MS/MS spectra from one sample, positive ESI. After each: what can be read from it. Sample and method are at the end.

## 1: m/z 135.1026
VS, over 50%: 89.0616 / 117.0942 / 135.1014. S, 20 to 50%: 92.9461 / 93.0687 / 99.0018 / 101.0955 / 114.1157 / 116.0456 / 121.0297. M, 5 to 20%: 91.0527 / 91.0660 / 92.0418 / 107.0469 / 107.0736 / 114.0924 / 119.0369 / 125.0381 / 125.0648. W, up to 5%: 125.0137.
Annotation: Tentative composition C6H15O3+. A better scan would help confirm this. Much of the strong signal is not assigned to this ion. Retention time: 76 s.

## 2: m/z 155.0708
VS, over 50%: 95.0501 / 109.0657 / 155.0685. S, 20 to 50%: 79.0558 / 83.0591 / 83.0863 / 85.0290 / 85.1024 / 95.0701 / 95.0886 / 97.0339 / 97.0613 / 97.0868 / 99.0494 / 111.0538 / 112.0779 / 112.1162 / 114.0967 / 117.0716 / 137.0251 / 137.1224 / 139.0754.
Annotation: Tentative composition C8H11O3+. Another ion of the same compound would help confirm this. Much of the strong signal is not assigned to this ion. Retention time: 81 s.

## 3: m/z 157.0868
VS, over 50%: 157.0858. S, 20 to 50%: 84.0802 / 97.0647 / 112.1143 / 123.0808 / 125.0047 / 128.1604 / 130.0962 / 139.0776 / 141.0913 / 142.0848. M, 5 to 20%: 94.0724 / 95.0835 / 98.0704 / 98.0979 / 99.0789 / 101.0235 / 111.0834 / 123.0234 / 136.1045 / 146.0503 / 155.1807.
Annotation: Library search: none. No confident formula. Mass differences fit C4H8 to 101.0235, C2H4O2 to 97.0647. Low-mass fragments fit 141.0913 C8H13O2+, 123.0808 C8H11O+, 101.0235 C4H5O3+, 97.0647 C6H9O+. Retention time: 93 s.

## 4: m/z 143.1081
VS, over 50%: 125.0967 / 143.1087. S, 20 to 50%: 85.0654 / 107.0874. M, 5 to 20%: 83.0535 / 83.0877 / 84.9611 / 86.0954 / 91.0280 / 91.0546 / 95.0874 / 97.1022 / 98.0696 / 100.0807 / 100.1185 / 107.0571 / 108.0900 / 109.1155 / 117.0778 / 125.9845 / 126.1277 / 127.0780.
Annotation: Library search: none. No confident formula. Mass differences fit H2O to 125.0967, 2 H2O to 107.0874, CH2O2 to 97.1022. Low-mass fragments fit 85.0654 C5H9O+. Retention time: 90 s.

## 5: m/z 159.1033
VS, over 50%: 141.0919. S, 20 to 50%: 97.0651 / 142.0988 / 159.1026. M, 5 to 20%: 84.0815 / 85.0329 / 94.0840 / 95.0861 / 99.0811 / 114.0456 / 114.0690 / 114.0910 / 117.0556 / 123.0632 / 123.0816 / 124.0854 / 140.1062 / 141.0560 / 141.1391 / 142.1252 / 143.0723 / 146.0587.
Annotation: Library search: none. No confident formula. Mass differences fit H2O to 141.0919, 2 H2O to 123.0816, C3H6 to 117.0556, C2H4O2 to 99.0811. Low-mass fragments fit 97.0651 C6H9O+, 95.0861 C7H11+. Retention time: 74 s.

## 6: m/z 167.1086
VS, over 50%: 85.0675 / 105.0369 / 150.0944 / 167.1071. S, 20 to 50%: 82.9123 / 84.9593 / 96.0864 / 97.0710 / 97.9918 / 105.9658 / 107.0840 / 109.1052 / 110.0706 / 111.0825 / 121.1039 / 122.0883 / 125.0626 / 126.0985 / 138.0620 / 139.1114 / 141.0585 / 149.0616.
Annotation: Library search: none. No confident formula. Retention time: 82 s.

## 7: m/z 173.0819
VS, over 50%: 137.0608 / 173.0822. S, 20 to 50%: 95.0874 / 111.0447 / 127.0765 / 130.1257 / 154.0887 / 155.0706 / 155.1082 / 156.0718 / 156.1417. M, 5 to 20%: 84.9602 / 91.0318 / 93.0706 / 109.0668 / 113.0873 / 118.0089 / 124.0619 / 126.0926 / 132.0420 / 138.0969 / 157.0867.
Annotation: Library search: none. No confident formula. Mass differences fit H2O to 155.0706, 2 H2O to 137.0608, CH2O2 to 127.0765. Low-mass fragments fit 155.0706 C8H11O3+. Retention time: 91 s.

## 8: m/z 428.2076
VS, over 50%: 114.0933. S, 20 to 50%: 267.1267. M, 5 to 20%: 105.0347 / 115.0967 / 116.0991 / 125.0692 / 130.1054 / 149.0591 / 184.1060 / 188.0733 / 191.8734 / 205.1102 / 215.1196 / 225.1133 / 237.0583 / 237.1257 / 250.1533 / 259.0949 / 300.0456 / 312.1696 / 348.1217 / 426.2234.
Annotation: Tentative composition C24H30NO6+. A better scan would help confirm this. Much of the strong signal is not assigned to this ion. Retention time: 68 s.

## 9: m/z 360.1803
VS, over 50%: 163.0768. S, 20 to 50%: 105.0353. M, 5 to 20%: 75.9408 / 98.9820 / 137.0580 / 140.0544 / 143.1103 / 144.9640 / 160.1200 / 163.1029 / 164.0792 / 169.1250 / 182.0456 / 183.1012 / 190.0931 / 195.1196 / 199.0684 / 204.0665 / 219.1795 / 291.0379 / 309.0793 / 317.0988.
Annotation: Tentative composition C20H26NO5+. Retention time: 93 s.

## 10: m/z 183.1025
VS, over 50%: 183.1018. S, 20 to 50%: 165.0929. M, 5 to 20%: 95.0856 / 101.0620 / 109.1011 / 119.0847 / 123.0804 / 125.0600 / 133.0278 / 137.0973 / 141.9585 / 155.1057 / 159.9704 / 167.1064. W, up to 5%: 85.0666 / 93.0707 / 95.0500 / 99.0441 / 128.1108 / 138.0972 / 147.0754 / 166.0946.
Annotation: Composition C10H15O3+; not identified further. A better scan would help confirm this. Retention time: 91 s.

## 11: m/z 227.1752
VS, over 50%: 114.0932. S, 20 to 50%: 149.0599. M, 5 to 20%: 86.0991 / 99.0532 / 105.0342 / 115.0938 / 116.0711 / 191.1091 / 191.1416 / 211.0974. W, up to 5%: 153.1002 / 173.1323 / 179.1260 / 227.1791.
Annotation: Tentative composition C12H23N2O2+. Much of the strong signal is not assigned to this ion. Retention time: 74 s.

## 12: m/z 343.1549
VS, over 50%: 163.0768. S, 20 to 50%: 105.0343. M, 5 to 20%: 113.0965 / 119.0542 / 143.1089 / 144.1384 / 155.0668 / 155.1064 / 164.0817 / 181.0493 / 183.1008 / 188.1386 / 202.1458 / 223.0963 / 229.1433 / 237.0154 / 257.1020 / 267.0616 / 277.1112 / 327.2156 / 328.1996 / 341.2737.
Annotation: Composition C20H23O5+; not identified further. Retention time: 90 s.

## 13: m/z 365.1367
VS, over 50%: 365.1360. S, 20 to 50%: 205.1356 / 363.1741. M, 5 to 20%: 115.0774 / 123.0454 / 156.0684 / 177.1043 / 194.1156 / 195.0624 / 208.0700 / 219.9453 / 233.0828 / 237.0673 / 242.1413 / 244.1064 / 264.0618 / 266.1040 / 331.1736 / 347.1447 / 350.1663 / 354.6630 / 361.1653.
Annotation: Composition C20H22NaO5+; not identified further. Another ion of the same compound would help confirm this. Retention time: 92 s.

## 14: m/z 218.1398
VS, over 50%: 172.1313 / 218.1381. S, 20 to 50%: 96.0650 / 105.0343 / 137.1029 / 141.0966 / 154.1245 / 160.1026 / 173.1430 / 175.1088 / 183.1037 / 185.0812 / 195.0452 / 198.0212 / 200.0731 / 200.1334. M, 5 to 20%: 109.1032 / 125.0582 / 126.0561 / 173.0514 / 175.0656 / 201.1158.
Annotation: Composition C10H20NO4+; not identified further. A better scan would help confirm this. Much of the strong signal is not assigned to this ion. Retention time: 70 s.

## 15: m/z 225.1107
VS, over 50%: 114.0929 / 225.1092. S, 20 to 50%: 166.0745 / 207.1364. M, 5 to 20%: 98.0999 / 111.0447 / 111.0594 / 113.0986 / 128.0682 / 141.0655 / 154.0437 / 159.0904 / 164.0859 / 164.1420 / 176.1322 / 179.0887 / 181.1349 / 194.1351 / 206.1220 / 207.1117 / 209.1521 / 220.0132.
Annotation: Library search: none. No confident formula. Low-mass fragments fit 159.0904 C10H11N2+. Possible markers: 159.0904 (tryptophan immonium). Retention time: 67 s.

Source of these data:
Organism: Homo sapiens
Acquired on: maXis
Preparation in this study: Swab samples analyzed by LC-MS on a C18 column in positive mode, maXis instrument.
Sample metadata: method: C18 column, positive mode, maXis; material: swab, mouth
Dataset: Surferbiome London
